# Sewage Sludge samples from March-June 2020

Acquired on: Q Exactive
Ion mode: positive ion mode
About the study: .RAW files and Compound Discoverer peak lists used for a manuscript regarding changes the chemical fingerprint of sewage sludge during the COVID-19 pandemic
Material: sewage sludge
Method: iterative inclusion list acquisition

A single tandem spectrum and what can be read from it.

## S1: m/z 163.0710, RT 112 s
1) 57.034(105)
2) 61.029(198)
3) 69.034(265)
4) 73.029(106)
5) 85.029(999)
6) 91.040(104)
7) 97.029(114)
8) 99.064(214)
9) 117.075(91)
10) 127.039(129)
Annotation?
Ion formula probably C5H11N2O4+.
Annotated peaks: 91.040 C3H7O3+; 85.029 C4H5O2+; 73.029 C3H5O2+; 69.034 C4H5O+; 61.029 C2H5O2+; 57.034 C3H5O+
